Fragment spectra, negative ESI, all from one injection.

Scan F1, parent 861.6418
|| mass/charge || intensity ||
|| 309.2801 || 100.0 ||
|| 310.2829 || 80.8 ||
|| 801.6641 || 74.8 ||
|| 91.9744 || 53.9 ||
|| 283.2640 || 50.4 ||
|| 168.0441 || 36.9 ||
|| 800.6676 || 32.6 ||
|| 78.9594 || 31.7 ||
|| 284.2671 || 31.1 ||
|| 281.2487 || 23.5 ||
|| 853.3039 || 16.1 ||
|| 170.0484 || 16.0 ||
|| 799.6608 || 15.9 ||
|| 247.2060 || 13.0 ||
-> Probably PC 38:1, C46H90NO8P, as [M+HCOO]-. The selected precursor is its M+1 isotope peak. Estimated probability 0.86. The spectrum may be mixed. Elutes at 14.9 min. CE 27.5.

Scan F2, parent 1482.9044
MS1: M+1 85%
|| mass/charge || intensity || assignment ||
|| 306.0833 || 100.0 || C11H16NO9- ||
|| 1482.9065 || 91.4 || C73H132N3O27- precursor ||
|| 1175.8162 || 25.1 ||  ||
|| 158.0470 || 20.8 || C6H8NO4- ||
|| 972.7369 || 13.8 ||  ||
|| 648.6309 || 9.3 ||  ||
|| 113.0262 || 8.2 ||  ||
|| 262.0924 || 7.4 || C10H16NO7- ||
|| 218.0675 || 7.2 || C8H12NO6- ||
|| 116.0372 || 7.1 ||  ||
|| 154.0520 || 6.8 || C7H8NO3- ||
|| 810.6909 || 6.2 ||  ||
|| 186.0420 || 5.5 || C7H8NO5- ||
|| 143.0365 || 5.3 || C6H7O4- ||
|| 179.0578 || 5.3 || C6H11O6- ||
|| 161.0474 || 4.3 ||  ||
-> Best ion formula, uncertain: C73H132N3O27-. Estimated probability 0.86. Elutes at 14.9 min. CE 27.5.

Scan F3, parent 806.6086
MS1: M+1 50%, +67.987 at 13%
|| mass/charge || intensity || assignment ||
|| 303.2330 || 100.0 || C20H31O2- ||
|| 91.9733 || 24.3 ||  ||
|| 520.3791 || 8.8 || C27H55NO6P- ||
|| 357.2790 || 8.0 || C24H37O2- ||
|| 502.3602 || 7.2 ||  ||
|| 574.7382 || 6.5 ||  ||
|| 231.2235 || 5.4 ||  ||
|| 640.9976 || 5.3 ||  ||
|| 259.2426 || 5.3 || C19H31- ||
|| 263.7700 || 5.2 ||  ||
|| 185.0273 || 5.2 ||  ||
|| 200.9956 || 4.8 || C7H6O5P- ||
|| 72.0356 || 4.2 ||  ||
-> Ion C47H85NO7P-, likely [M-H]- of C47H86NO7P; structure open. Estimated probability 0.81. Elutes at 14.9 min. CE 27.5.

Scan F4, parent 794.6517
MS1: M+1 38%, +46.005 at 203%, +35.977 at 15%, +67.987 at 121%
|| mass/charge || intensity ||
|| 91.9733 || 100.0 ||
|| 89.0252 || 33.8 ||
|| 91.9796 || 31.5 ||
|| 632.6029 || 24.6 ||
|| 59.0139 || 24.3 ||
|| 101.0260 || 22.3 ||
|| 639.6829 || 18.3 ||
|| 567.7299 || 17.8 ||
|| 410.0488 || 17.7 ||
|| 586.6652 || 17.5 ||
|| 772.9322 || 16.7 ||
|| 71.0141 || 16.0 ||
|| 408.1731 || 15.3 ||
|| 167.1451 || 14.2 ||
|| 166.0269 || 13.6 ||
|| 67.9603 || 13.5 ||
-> Best ion formula, uncertain: C47H88NO8-. Elutes at 14.9 min. CE 27.5.

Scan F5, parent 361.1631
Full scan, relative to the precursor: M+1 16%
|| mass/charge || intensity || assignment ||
|| 236.1058 || 100.0 || C13H16O4-• ||
|| 221.1550 || 64.5 || C14H21O2- ||
|| 293.1768 || 39.7 || C17H25O4- (CHNaO2 lost) ||
|| 91.9768 || 11.8 ||  ||
|| 133.1728 || 7.3 ||  ||
|| 160.1994 || 7.2 ||  ||
-> Ion C18H26NaO6-, likely [M-H+HCOONa]- of C17H26O4; structure open. This ion alone may not settle the call. Estimated probability 0.79. Elutes at 14.9 min. CE 27.5.

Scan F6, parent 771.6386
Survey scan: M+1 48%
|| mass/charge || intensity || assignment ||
|| 771.6389 || 100.0 || C44H88N2O6P- precursor ||
|| 168.0443 || 89.7 || C4H11NO4P- ||
|| 78.9593 || 26.9 || O3P- ||
|| 91.9737 || 3.8 ||  ||
-> Probably SM 39:1;O2, C44H89N2O6P, as [M-H]-. Estimated probability 0.70. Elutes at 15.0 min. CE 27.5.

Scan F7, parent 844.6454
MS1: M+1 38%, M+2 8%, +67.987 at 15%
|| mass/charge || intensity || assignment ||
|| 279.2333 || 100.0 || C18H31O2- ||
|| 91.9758 || 18.8 ||  ||
|| 784.6284 || 10.4 || C45H87NO7P- (C2H4O2 lost) ||
|| 522.3964 || 9.3 || C27H57NO6P- ||
|| 307.2647 || 6.6 || C20H35O2- ||
|| 279.2033 || 5.6 ||  ||
|| 636.4354 || 5.2 ||  ||
|| 500.0394 || 5.1 ||  ||
|| 119.0356 || 4.8 || C4H7O4- ||
|| 630.5024 || 4.6 ||  ||
|| 542.9036 || 4.6 ||  ||
|| 85.9990 || 4.4 ||  ||
-> A weak lead: PC O-38:2, C46H90NO7P, [M+HCOO]-. Estimated probability 0.69. Elutes at 15.0 min. CE 27.5.

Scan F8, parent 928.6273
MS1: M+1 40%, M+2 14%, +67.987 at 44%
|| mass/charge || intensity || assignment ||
|| 112.9871 || 100.0 || C2H2NaO4- ||
|| 91.9764 || 63.7 ||  ||
|| 845.1790 || 14.6 ||  ||
|| 636.3395 || 13.8 ||  ||
|| 119.0034 || 13.0 ||  ||
-> Best ion formula, uncertain: C48H92NNaO12P-. This ion alone may not settle the call. Estimated probability 0.55. Elutes at 15.1 min. CE 27.5.

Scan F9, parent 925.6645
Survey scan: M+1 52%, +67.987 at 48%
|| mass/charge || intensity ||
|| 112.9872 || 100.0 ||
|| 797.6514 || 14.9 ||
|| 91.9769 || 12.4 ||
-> Best ion formula, uncertain: C49H95N2NaO10P-. This ion alone may not settle the call. Elutes at 15.1 min. CE 27.5.

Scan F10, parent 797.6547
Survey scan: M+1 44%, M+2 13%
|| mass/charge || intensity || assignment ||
|| 168.0441 || 100.0 || C4H11NO4P- ||
|| 797.6544 || 97.3 || C46H90N2O6P- precursor ||
|| 78.9591 || 37.6 || O3P- ||
|| 91.9763 || 25.7 ||  ||
|| 406.3953 || 6.7 ||  ||
|| 702.9833 || 6.3 ||  ||
|| 220.2798 || 5.6 ||  ||
|| 229.0094 || 5.2 ||  ||
|| 80.0436 || 4.9 ||  ||
-> Probably SM 41:2;O2, C46H91N2O6P, as [M-H]-. Estimated probability 0.84. Elutes at 15.1 min. CE 27.5.

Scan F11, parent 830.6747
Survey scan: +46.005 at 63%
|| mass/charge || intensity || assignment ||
|| 424.3791 || 100.0 || C26H50NO3- ||
|| 279.2331 || 95.8 || C18H31O2- ||
|| 89.0251 || 84.0 || C3H5O3- ||
|| 59.0137 || 66.8 || C2H3O2- ||
|| 119.0364 || 65.5 || C4H7O4- ||
|| 101.0257 || 56.9 || C4H5O3- ||
|| 71.0141 || 52.9 || C3H3O2- ||
|| 91.9729 || 51.4 ||  ||
|| 113.0260 || 28.4 ||  ||
|| 91.9790 || 24.6 ||  ||
|| 283.2654 || 22.8 || C18H35O2- ||
|| 375.2673 || 14.3 ||  ||
-> Probably HexCer 41:0;O4, C47H93NO10, as [M-H]-. Estimated probability 0.74. Elutes at 15.1 min. CE 27.5.

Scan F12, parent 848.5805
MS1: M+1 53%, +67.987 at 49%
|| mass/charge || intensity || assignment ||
|| 303.2333 || 100.0 ||  ||
|| 61.9882 || 13.7 ||  ||
|| 494.3613 || 10.6 ||  ||
|| 91.9771 || 9.7 ||  ||
|| 780.5962 || 8.4 ||  ||
|| 259.2448 || 6.0 || C19H31- ||
|| 597.4912 || 5.9 ||  ||
|| 476.3538 || 4.8 ||  ||
|| 76.9979 || 4.4 ||  ||
-> Best ion formula, uncertain: C46H84NNaO9P-. This ion alone may not settle the call. Estimated probability 0.85. Elutes at 15.2 min. CE 27.5.

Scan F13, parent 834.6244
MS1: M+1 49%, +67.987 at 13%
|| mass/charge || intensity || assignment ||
|| 283.2644 || 100.0 || C18H35O2- ||
|| 774.6465 || 19.9 ||  ||
|| 91.9758 || 12.1 ||  ||
|| 168.0444 || 8.4 || C4H11NO4P- ||
-> Probably PC 36:0, C44H88NO8P, as [M+HCOO]-. Estimated probability 0.74. Elutes at 15.2 min. CE 27.5.

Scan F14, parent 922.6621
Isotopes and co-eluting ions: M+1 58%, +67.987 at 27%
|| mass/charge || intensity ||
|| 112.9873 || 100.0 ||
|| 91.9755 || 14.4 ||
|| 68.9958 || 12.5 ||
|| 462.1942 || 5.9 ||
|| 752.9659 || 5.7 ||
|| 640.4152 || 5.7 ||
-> Composition C50H91F3NO10-; not identified further. This ion alone may not settle the call. Elutes at 15.3 min. CE 27.5.

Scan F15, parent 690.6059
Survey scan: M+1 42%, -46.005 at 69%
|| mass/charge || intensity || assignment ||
|| 91.9750 || 100.0 ||  ||
|| 644.6041 || 25.8 || C42H78NO3- (CH2O2 lost) ||
|| 242.8025 || 18.7 ||  ||
|| 56.0305 || 17.1 ||  ||
|| 50.9633 || 12.1 ||  ||
-> Best ion formula, uncertain: C43H80NO5-. Estimated probability 0.52. Elutes at 15.3 min. CE 27.5.

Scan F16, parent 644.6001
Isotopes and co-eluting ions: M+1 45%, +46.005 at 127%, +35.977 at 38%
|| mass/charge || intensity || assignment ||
|| 91.9777 || 100.0 ||  ||
|| 388.3593 || 99.8 || C26H46NO- ||
|| 390.3752 || 94.7 || C26H48NO- ||
|| 644.5971 || 77.0 || C42H78NO3- precursor ||
|| 440.2617 || 35.1 ||  ||
|| 111.8542 || 25.6 ||  ||
|| 51.0552 || 23.1 ||  ||
-> Composition C42H78NO3-; not identified further. This scan alone may not settle the call. Estimated probability 0.91. Elutes at 15.3 min. CE 27.5.

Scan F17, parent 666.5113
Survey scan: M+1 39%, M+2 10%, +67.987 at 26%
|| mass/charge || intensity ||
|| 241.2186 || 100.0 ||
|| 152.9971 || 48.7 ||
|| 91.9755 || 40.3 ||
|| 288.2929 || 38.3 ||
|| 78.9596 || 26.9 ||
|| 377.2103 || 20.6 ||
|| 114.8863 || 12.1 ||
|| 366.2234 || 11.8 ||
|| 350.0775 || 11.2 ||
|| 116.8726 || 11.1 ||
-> Candidate ion formulas, none certain: C35H73NO8P- (score 0.43, explains 79%). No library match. Elutes at 15.3 min. CE 27.5.

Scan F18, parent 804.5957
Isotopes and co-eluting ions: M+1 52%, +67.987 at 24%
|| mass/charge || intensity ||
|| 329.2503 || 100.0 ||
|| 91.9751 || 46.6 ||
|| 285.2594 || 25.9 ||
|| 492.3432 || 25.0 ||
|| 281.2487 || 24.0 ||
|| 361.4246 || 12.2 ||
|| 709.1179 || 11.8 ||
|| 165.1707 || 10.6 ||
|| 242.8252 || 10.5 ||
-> Best ion formula, uncertain: C45H81F3NO7-. This ion alone may not settle the call. Estimated probability 0.63. Elutes at 15.4 min. CE 27.5.

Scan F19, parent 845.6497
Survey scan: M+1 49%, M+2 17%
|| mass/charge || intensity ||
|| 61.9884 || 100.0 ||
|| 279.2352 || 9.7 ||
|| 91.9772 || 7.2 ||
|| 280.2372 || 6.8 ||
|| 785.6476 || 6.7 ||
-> Best ion formula, uncertain: C47H91NO9P-. The selected precursor is its M+1 isotope peak. Estimated probability 0.78. Elutes at 15.4 min. CE 27.5.

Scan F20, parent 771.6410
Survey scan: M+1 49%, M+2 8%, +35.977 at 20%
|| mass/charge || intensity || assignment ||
|| 771.6431 || 100.0 || C44H88N2O6P- precursor ||
|| 168.0443 || 96.0 || C4H11NO4P- ||
|| 91.9774 || 75.7 ||  ||
|| 78.9595 || 44.5 || O3P- ||
|| 765.7325 || 26.7 ||  ||
-> Ion C44H88N2O6P-, likely [M-H]- of C44H89N2O6P; structure open. Estimated probability 0.82. Elutes at 15.4 min. CE 27.5.

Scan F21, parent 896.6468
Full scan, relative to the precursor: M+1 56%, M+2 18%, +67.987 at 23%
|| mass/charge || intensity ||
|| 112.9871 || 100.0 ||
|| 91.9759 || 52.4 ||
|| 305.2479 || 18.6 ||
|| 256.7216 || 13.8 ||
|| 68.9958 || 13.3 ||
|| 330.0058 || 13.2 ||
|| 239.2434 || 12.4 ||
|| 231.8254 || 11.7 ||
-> Composition C48H89F3NO10-; not identified further. This ion alone may not settle the call. Elutes at 15.5 min. CE 27.5.

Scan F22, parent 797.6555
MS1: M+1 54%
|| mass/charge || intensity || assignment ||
|| 797.6558 || 100.0 || C46H90N2O6P- precursor ||
|| 168.0443 || 85.4 || C4H11NO4P- ||
|| 78.9594 || 28.1 || O3P- ||
|| 91.9766 || 25.7 ||  ||
|| 638.6391 || 5.7 ||  ||
|| 130.9211 || 5.0 ||  ||
|| 64.0477 || 4.4 ||  ||
|| 139.9369 || 4.1 ||  ||
|| 62.0058 || 3.8 ||  ||
-> Probably SM 41:2;O2, C46H91N2O6P, as [M-H]-. Estimated probability 0.84. Elutes at 15.5 min. CE 27.5.

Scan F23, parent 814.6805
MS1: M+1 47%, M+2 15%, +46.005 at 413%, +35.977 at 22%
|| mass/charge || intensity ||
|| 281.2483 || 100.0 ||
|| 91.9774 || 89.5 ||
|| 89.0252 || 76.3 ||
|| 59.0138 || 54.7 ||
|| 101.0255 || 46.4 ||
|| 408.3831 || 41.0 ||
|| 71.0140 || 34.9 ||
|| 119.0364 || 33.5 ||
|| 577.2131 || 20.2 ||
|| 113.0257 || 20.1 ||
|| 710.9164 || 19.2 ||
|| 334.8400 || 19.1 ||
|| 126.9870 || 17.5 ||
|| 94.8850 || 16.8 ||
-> Small ions: 113.0257 C5H5O3-, 101.0255 C4H5O3-, 89.0252 C3H5O3-, 71.0140 C3H3O2-, 59.0138 C2H3O2-. No confident formula. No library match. Elutes at 15.5 min. CE 27.5.

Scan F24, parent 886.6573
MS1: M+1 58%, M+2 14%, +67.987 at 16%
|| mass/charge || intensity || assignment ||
|| 279.2329 || 100.0 || C18H31O2- ||
|| 339.3279 || 38.6 || C22H43O2- ||
|| 91.9764 || 29.4 ||  ||
|| 274.7018 || 8.8 ||  ||
|| 441.0200 || 8.6 ||  ||
|| 188.8351 || 8.4 ||  ||
|| 62.9086 || 6.1 ||  ||
-> Ion C49H93NO10P-, likely [M+HCOO]- of C48H92NO8P; structure open. This scan alone may not settle the call. Estimated probability 0.87. Elutes at 15.7 min. CE 27.5.

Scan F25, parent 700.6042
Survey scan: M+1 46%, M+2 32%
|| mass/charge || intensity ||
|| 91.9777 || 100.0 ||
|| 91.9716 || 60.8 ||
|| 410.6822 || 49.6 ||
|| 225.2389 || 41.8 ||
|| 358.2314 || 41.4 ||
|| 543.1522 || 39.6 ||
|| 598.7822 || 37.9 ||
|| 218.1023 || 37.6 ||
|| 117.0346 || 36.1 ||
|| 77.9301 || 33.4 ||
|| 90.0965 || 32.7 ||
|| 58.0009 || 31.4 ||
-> Best ion formula, uncertain: C42H83ClNO4-. This ion alone may not settle the call. Some main peaks are unassigned, so the spectrum may be mixed. Elutes at 15.7 min. CE 27.5.

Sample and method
Mass spectrometer: Thermo Q Exactive Orbitrap
Run type: pooled QC
Run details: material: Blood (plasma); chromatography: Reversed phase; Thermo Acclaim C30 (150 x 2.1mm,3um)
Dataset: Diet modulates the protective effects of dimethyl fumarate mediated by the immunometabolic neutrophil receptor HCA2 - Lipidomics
